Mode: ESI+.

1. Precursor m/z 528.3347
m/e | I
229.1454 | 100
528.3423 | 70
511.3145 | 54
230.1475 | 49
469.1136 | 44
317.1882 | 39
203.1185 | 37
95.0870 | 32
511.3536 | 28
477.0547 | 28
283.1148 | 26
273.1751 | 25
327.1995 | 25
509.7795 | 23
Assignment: By mass alone: 95.0870 C7H11+. Retention time: 4.1 min.

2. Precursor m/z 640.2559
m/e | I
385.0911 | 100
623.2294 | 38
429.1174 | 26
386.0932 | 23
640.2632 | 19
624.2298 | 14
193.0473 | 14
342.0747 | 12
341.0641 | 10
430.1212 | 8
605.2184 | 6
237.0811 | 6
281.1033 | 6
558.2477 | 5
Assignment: Losses from the precursor: NH3 to 623.2294. Ranked ion formulas (unconfirmed): C25H42N3O16+ (score 0.61, explains 100%); C37H38NO9+ (score 0.14, explains 100%). If C25H42N3O16+: fragment formulas: 623.2294 C25H39N2O16+, 605.2184 C25H37N2O15+, 558.2477 C21H40N3O14+, 429.1174 C10H25N2O16+, 385.0911 C8H21N2O15+, 281.1033 C14H17O6+. Retention time: 4.4 min.

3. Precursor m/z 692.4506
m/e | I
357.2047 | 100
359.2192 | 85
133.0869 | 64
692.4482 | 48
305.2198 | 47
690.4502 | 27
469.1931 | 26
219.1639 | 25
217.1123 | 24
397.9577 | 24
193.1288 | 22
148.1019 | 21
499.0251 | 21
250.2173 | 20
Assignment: Ranked ion formulas (unconfirmed): C35H67NO10P+ (score 0.16, explains 74%). Retention time: 5.1 min.

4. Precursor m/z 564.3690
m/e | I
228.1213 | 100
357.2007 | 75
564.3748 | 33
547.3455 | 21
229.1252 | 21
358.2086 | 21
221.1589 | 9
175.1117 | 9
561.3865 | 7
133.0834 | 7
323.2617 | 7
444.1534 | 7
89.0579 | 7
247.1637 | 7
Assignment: Losses from the precursor: NH3 to 547.3455. By mass alone: 89.0579 C4H9O2+. Retention time: 5.1 min.

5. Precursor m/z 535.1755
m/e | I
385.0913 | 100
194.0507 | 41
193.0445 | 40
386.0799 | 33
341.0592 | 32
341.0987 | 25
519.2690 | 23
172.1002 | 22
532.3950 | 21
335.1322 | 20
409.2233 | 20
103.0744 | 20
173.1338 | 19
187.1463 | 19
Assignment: Ranked ion formulas (unconfirmed): C25H31N2O9S+ (score 0.10, explains 78%). Retention time: 4.3 min.

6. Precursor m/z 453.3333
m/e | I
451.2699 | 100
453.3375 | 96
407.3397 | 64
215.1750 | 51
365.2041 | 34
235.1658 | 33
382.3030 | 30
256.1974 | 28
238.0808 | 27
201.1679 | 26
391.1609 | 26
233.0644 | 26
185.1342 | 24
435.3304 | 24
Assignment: Tentative composition C30H45O3+. This scan alone may not settle the call. Some main peaks are unassigned, so the spectrum may be mixed. Retention time: 5.3 min.

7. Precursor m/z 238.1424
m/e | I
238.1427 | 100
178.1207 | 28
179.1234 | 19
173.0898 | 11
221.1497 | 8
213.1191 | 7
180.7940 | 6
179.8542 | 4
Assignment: Tentative composition C13H20NO3+. This scan alone may not settle the call. Retention time: 4.5 min.

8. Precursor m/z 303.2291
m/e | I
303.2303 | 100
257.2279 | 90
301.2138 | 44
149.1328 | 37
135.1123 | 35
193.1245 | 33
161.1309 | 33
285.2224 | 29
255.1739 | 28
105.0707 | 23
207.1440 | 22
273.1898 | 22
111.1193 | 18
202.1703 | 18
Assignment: Ion formula C20H31O2+; adduct and structure open. Retention time: 5.1 min.

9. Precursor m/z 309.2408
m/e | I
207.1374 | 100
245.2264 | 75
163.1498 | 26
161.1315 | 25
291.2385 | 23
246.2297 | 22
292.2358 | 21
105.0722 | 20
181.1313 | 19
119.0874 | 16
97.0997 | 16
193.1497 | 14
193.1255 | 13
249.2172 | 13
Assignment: Losses from the precursor: C2H4O2 to 249.2172, CH2O2 + H2O to 245.2264. Ranked ion formulas (unconfirmed): C19H33O3+ (score 0.55, explains 48%). The first would be C19H32O3 as [M+H]+. If C19H33O3+: fragments: 245.2264 C18H29+, 207.1374 C13H19O2+, 163.1498 C12H19+, 161.1315 C12H17+, 97.0997 C7H13+. Retention time: 5.8 min.

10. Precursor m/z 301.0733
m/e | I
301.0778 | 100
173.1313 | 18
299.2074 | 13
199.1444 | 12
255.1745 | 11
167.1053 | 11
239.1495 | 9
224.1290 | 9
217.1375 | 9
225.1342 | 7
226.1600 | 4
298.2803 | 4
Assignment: Tentative composition C18H15NaOP+. This ion alone may not settle the call. Retention time: 4.5 min.

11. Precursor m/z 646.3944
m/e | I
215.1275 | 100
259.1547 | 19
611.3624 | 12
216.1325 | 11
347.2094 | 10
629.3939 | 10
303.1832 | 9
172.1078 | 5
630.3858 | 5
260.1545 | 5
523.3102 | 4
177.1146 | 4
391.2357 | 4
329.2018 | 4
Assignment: Ion C29H60NO14+, likely [M+NH4]+ of C29H56O14; structure open. This scan alone may not settle the call. Retention time: 3.9 min.
Annotated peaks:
- 215.1275 = C11H19O4+
- 259.1547 = C13H23O5+
- 611.3624 = C29H55O13+ loss of H2O + NH3
Chance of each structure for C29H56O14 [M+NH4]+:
- 0.14 O=C(O)CCCCCCCC(=O)OCCOCCOCCOCCOCCOCCOCCOCCOCCOCCO (in silico)
- 0.86 something else

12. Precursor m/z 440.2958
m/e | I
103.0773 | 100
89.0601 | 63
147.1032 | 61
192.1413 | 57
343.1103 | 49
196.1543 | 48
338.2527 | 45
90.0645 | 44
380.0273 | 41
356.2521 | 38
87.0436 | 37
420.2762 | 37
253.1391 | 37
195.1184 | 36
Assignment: By mass alone: 89.0601 C4H9O2+, 87.0436 C4H7O2+. Retention time: 4.6 min.

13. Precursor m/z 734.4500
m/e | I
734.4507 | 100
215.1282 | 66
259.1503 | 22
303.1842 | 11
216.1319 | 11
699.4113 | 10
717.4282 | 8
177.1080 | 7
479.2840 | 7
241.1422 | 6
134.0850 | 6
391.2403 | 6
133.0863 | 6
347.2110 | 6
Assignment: Losses from the precursor: NH3 to 717.4282, H2O + NH3 to 699.4113. Retention time: 4.0 min.

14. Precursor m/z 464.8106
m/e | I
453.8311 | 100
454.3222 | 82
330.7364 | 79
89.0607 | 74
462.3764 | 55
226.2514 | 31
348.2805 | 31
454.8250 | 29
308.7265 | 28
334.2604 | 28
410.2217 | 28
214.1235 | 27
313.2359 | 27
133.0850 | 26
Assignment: By mass alone: 89.0607 C4H9O2+. Retention time: 5.0 min.

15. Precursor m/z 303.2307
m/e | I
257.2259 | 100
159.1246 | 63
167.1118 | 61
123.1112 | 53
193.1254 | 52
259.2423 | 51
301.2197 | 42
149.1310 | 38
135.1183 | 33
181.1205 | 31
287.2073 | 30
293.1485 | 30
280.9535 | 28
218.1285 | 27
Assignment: Losses from the precursor: CO2 to 259.2423, CH2O2 to 257.2259. By mass alone: 135.1183 C10H15+. Retention time: 4.4 min.

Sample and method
Mass spectrometer: maXis
Run type: blank
Dataset: skin swabs
